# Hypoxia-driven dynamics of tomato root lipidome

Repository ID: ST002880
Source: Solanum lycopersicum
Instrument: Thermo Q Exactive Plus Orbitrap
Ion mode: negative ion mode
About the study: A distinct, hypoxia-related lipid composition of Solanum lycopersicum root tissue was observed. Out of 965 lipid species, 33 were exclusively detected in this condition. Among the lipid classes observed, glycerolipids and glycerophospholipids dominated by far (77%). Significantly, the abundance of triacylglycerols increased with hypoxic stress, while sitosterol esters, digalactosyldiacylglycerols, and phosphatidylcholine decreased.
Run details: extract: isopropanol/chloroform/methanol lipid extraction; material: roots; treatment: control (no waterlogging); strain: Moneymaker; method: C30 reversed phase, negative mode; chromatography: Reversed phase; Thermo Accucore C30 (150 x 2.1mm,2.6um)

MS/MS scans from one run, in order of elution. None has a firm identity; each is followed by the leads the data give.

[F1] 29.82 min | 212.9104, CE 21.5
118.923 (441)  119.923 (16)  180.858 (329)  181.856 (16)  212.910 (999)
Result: Reads as inorganic or metal-containing ion. Confidence 0.80.

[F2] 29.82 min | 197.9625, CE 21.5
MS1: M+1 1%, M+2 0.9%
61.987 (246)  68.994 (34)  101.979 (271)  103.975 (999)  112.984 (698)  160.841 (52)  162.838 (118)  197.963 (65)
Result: Reads as inorganic or metal-containing ion. Confidence 0.80.

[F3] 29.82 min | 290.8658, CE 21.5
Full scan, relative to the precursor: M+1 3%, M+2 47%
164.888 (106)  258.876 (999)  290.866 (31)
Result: Reads as inorganic or metal-containing ion. This scan alone may not settle the call. Confidence 0.78.

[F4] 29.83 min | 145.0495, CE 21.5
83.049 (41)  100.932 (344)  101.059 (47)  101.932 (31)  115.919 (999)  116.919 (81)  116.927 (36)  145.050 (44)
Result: Reads as inorganic or metal-containing ion. Confidence 0.80. The spectrum may be mixed.

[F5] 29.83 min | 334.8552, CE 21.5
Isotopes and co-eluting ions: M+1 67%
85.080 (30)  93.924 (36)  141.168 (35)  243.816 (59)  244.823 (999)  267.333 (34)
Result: Reads as inorganic or metal-containing ion. Confidence 0.65.

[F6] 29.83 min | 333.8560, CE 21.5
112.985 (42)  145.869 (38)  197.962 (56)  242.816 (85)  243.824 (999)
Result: Reads as inorganic or metal-containing ion. This scan alone may not settle the call. Confidence 0.78.

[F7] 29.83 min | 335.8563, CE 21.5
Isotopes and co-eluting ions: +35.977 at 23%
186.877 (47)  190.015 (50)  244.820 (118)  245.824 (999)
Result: Reads as inorganic or metal-containing ion. Confidence 0.65.

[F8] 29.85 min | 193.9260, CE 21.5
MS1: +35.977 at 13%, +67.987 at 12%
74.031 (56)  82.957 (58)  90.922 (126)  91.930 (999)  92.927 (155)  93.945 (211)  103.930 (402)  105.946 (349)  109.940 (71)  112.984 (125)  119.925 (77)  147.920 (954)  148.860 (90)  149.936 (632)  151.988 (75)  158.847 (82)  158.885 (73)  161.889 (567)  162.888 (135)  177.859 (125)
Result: Reads as inorganic or metal-containing ion. Confidence 0.80.

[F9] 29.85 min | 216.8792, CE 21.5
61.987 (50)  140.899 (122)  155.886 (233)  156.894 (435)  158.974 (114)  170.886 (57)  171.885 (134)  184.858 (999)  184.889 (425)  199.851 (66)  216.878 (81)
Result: Reads as inorganic or metal-containing ion. Confidence 0.80. The spectrum may be mixed.

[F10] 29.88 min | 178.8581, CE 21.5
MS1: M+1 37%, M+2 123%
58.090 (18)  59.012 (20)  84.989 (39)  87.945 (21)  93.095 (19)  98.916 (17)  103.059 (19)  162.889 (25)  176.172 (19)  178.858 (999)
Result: Reads as inorganic or metal-containing ion. This scan alone may not settle the call. Confidence 0.78.

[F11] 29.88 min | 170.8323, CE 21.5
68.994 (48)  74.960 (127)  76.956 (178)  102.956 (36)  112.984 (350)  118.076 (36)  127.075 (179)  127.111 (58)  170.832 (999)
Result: Reads as inorganic or metal-containing ion. Confidence 0.80. The spectrum may be mixed.

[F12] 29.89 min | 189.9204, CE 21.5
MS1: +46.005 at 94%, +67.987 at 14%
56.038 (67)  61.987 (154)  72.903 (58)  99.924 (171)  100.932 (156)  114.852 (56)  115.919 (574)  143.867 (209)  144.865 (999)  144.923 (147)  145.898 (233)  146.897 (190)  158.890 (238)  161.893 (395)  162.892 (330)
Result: Reads as inorganic or metal-containing ion. Confidence 0.80.

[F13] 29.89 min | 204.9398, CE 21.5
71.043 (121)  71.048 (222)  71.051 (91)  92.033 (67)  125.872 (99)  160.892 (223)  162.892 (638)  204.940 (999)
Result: Reads as inorganic or metal-containing ion. This scan alone may not settle the call. Confidence 0.78.

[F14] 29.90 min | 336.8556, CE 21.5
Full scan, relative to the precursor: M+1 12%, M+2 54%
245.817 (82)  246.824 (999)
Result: Reads as inorganic or metal-containing ion. This scan alone may not settle the call. Confidence 0.78.

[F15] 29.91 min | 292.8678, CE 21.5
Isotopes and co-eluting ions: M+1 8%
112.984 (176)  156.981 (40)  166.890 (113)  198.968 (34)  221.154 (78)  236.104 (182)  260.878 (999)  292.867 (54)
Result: Reads as inorganic or metal-containing ion. Confidence 0.80.
